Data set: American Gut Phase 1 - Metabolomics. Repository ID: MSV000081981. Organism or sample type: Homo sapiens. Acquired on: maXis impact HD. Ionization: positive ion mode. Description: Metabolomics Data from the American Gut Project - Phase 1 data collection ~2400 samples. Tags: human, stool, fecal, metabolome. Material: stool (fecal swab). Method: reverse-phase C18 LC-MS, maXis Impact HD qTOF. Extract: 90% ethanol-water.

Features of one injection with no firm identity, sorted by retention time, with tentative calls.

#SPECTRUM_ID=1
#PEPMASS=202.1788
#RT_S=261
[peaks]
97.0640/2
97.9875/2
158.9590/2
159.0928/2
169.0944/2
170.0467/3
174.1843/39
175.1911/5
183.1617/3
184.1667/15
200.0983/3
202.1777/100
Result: Ion C11H24NO2+, likely [M+H]+ of C11H23NO2; structure open. A better scan would help confirm this.
Annotated peaks: 97.0640: C6H9O+; 174.1843: C10H24NO+ (CO lost); 202.1777: C11H24NO2+ precursor

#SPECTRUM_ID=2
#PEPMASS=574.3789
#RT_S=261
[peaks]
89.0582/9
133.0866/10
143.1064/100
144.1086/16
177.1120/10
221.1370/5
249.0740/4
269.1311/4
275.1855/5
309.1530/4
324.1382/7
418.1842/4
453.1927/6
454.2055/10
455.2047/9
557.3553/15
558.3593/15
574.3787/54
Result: Tentatively CCCCCC(=O)OCCOCCOCCOCCOCCOCCOCCOCCOCCOCCO (C26H52O12, [M+NH4]+).
Annotated peaks: 89.0582: C4H9O2+; 143.1064: C8H15O2+; 177.1120: C8H17O4+; 221.1370: C10H21O5+; 249.0740: C13H13O5+; 269.1311: C21H17+; 309.1530: C13H25O8+; 574.3787: C26H56NO12+ precursor
Candidates for C26H52O12 [M+NH4]+, with the chance of each: CCCCCC(=O)OCCOCCOCCOCCOCCOCCOCCOCCOCCOCCO, p=66%; CCC(C)(C)C(=O)OCCOCCOCCOCCOCCOCCOCCOCCOCCOCCO, p=4%; none of these, p=30%

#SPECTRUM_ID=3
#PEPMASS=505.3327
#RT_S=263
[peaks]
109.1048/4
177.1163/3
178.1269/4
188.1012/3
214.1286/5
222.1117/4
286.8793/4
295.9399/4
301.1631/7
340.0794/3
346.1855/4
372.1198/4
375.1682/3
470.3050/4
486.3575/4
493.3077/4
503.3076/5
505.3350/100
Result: Tentative composition C24H50NaO9+. This ion alone may not settle the call.

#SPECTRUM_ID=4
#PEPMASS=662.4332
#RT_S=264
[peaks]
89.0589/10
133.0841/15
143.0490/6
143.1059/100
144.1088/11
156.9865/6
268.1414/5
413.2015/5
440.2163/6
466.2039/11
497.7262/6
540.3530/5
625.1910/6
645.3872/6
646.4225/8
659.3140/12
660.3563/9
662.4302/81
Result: Ion formula C30H64NO14+; adduct and structure open. A better scan would help confirm this.
Annotated peaks: 89.0589: C4H9O2+; 133.0841: C6H13O3+; 143.0490: C10H7O+; 143.1059: C8H15O2+; 662.4302: C30H64NO14+ precursor

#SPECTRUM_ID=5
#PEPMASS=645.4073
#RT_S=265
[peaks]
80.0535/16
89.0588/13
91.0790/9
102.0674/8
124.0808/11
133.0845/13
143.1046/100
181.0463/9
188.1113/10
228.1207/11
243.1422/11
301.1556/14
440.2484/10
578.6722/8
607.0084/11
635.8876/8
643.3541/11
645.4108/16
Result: Ion formula C30H61O14+; adduct and structure open. A better scan would help confirm this. Much of the strong signal is not assigned to this ion.

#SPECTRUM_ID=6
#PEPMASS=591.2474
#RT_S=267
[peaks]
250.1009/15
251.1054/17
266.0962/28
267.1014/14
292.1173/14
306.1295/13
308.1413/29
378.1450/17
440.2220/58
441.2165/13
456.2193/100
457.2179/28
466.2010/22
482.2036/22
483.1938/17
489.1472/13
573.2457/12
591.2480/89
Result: Tentative composition C33H36FN2O7+.
Annotated peaks: 250.1009: C17H13FN+; 457.2179: C26H33O7+; 483.1938: C31H28FO4+; 591.2480: C33H36FN2O7+ precursor

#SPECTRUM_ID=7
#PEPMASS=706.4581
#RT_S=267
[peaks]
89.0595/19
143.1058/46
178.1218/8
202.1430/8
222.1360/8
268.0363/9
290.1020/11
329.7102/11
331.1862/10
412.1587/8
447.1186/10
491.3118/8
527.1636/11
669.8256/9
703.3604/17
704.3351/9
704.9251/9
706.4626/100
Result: By mass alone: 89.0595 C4H9O2+. Often a marker: 89.0595 (polyethylene glycol unit); isomers are possible. No formula scored well. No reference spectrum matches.

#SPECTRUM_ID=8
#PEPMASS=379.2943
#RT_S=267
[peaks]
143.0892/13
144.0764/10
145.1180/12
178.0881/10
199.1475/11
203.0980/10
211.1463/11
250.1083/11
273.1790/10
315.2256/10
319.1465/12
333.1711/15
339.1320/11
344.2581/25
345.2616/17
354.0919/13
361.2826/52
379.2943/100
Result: Tentative composition C22H39N2O3+. A better scan would help confirm this.

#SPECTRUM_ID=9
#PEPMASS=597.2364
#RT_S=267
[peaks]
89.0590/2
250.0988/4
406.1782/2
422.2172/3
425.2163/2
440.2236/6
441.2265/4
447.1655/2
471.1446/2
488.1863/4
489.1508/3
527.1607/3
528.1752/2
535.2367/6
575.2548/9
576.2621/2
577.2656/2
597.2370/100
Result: Ion C33H35FN2NaO6+, likely [M+Na]+ of C33H35FN2O6; structure open. Likely class: Pyrroles. This ion alone may not settle the call.
Annotated peaks: 250.0988: C15H14FNNa+; 535.2367: C32H33FN2NaO3+ (CH2O3 lost); 597.2370: C33H35FN2NaO6+ precursor

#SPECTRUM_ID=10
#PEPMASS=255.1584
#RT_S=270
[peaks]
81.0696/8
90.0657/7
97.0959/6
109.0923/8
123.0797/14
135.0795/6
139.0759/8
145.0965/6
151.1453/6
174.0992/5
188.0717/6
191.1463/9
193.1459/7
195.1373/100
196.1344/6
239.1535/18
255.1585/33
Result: Ion C14H23O4+, likely [M+H]+ of C14H22O4; structure open. A better scan would help confirm this.
Annotated peaks: 81.0696: C6H9+; 123.0797: C8H11O+; 135.0795: C9H11O+; 195.1373: C12H19O2+ (C2H4O2 lost); 255.1585: C14H23O4+ precursor

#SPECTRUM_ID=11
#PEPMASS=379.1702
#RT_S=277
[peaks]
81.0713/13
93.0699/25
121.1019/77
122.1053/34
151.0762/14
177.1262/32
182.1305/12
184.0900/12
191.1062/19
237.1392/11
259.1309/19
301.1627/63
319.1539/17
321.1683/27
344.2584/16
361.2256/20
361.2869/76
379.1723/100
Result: Tentative composition C18H28NaO7+. A better scan would help confirm this.

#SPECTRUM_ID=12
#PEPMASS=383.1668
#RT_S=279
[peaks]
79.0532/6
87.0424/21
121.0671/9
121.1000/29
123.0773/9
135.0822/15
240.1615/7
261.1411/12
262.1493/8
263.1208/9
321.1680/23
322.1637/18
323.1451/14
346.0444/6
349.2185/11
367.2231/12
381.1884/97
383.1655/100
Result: Tentative composition C17H28NaO8+. A better scan would help confirm this.

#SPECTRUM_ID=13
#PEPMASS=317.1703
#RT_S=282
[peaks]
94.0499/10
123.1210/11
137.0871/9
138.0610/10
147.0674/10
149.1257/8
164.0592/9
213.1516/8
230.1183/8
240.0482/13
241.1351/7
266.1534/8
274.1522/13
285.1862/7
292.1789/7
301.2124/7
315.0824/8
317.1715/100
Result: Tentative composition C17H26NaO4+. This ion alone may not settle the call.

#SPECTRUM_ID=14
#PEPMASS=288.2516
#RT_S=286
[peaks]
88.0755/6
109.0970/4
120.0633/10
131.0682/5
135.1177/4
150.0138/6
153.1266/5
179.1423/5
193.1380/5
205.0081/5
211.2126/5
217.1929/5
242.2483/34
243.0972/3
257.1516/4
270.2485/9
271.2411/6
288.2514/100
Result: Ion formula C16H34NO3+; adduct and structure open. A better scan would help confirm this.

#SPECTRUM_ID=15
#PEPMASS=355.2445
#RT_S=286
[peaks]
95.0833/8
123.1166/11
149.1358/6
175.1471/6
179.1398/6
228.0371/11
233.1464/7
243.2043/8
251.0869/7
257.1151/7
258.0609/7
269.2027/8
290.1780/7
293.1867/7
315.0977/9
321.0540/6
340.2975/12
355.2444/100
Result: Tentative composition C18H36NaO5+. This ion alone may not settle the call.

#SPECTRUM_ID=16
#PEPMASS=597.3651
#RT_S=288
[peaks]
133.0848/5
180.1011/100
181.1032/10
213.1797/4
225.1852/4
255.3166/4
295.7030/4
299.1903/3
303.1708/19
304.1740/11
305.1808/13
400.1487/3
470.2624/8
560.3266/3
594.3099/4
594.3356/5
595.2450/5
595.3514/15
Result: Tentatively Stercobilinogen, CCC1C(=O)NC(Cc2[nH]c(Cc3[nH]c(CC4NC(=O)C(C)C4CC)c(C)c3CCC(=O)O)c(CCC(=O)O)c2C)C1C (C33H48N4O6, [M+H]+). Likely class: Tetrapyrroles and derivatives.
Annotated peaks: 180.1011: C10H14NO2+; 304.1740: C14H26NO6+; 305.1808: C12H25N4O5+; 470.2624: C26H36N3O5+
Candidates for C33H48N4O6 [M+H]+, with the chance of each: Stercobilinogen, CCC1C(=O)NC(Cc2[nH]c(Cc3[nH]c(CC4NC(=O)C(C)C4CC)c(C)c3CCC(=O)O)c(CCC(=O)O)c2C)C1C, p=51%; none of these, p=49%

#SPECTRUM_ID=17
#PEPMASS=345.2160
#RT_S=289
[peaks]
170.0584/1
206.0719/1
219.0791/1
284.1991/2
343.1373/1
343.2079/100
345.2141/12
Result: Tentative composition C20H29N2O3+. A better scan would help confirm this. Much of the strong signal is not assigned to this ion.

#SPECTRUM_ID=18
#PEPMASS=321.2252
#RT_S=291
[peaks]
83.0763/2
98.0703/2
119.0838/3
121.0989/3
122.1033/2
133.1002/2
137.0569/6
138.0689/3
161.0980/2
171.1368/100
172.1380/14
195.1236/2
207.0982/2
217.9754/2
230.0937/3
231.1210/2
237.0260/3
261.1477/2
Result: [M+H]+ of C16H32O6, probably 2-[2-[2-(2-hydroxyethoxy)ethoxy]ethoxy]ethyl octanoate, CCCCCCCC(=O)OCCOCCOCCOCCO. A better scan would help confirm this.
Annotated peaks: 171.1368: C10H19O2+ (piece *CCOC(=O)CCCCCCC)
Candidates for C16H32O6 [M+H]+, with the chance of each: 2-[2-[2-(2-hydroxyethoxy)ethoxy]ethoxy]ethyl octanoate, CCCCCCCC(=O)OCCOCCOCCOCCO, p=73%; none of these, p=27%

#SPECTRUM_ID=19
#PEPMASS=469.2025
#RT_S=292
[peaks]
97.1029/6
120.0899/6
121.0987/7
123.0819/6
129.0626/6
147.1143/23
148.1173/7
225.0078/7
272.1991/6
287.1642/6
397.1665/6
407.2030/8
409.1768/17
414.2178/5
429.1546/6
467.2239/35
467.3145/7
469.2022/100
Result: Tentative composition C21H34NaO10+. A better scan would help confirm this.

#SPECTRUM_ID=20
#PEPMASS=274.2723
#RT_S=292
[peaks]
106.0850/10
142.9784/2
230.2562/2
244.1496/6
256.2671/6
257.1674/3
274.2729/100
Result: Ion formula C16H36NO2+; adduct and structure open. A better scan would help confirm this.

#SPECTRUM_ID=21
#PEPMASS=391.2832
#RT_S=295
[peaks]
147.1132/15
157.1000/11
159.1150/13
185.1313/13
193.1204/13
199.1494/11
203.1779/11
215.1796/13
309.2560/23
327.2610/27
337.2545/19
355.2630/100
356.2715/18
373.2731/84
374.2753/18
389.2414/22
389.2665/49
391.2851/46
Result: Tentatively 12-Ketolithocholic acid, CC(CCC(=O)O)C1CCC2C3CCC4CC(O)CCC4(C)C3CC(=O)C12C or a related isomer (C24H38O4, [M+H]+). Likely class: Steroids and steroid derivatives.
Annotated peaks: 157.1000: C12H13+; 159.1150: C12H15+; 185.1313: C14H17+; 193.1204: C12H17O2+; 203.1779: C15H23+; 309.2560: C23H33+ (CH6O4 lost); 355.2630: C24H35O2+ (2 H2O lost); 373.2731: C24H37O3+ (H2O lost); 391.2851: C24H39O4+ precursor
Candidates for C24H38O4 [M+H]+, with the chance of each: 12-Ketolithocholic acid, CC(CCC(=O)O)C1CCC2C3CCC4CC(O)CCC4(C)C3CC(=O)C12C, p=16%; 3beta-Hydroxy-11-oxo-5beta-cholan-24-oic Acid, CC(CCC(=O)O)C1CCC2C3CCC4CC(O)CCC4(C)C3C(=O)CC12C, p=5%; 3a,7k-chenodeoxy-cholic-acid, CC(CCC(=O)O)C1CCC2C3C(=O)CC4CC(O)CCC4(C)C3CCC12C, p=4%; none of these, p=75%

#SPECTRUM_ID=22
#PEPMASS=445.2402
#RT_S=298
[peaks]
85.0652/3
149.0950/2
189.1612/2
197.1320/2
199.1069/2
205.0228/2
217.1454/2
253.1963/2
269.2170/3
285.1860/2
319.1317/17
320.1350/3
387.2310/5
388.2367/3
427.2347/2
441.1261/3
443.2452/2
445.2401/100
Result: Tentative composition C20H38NaO9+. A better scan would help confirm this.

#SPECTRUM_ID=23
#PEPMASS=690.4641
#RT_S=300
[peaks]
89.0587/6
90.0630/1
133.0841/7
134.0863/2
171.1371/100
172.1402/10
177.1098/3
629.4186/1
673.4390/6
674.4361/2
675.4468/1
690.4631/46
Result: Ion C32H68NO14+, likely [M+NH4]+ of C32H64O14; structure open. A better scan would help confirm this.
Annotated peaks: 89.0587: C4H9O2+; 171.1371: C10H19O2+; 690.4631: C32H68NO14+ precursor
Candidates for C32H64O14 [M+NH4]+, with the chance of each: CCCCCCCC(=O)OCCOCCOCCOCCOCCOCCOCCOCCOCCOCCOCCOCCO, p=43%; CCCCC(CC)C(=O)OCCOCCOCCOCCOCCOCCOCCOCCOCCOCCOCCOCCO, p=4%; none of these, p=53%

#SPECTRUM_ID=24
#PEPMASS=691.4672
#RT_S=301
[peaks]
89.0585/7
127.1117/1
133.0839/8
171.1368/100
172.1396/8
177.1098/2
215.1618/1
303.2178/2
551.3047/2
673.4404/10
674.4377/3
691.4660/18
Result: Tentatively CCCCCCCC(=O)OCCOCCOCCOCCOCCOCCOCCOCCOCCOCCOCCOCCO (C32H64O14, [M+NH4]+). What was isolated is the M+1 isotope of that ion.

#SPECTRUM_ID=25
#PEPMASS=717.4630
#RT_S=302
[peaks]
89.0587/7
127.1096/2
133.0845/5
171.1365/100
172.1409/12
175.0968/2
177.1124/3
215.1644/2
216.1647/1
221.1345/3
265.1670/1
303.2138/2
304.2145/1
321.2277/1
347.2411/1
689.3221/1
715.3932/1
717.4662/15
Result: Tentative composition C34H69O15+. A better scan would help confirm this.
Annotated peaks: 89.0587: C4H9O2+; 133.0845: C6H13O3+; 171.1365: C10H19O2+; 717.4662: C34H69O15+ precursor
Candidates for C34H68O15 [M+H]+, with the chance of each: CCCCC(CC)C(=O)OCCOCCOCCOCCOCCOCCOCCOCCOCCOCCOCCOCCOCCO, p=10%; CCCCCCCC(=O)OCCOCCOCCOCCOCCOCCOCCOCCOCCOCCOCCOCCOCCO, p=9%; none of these, p=81%
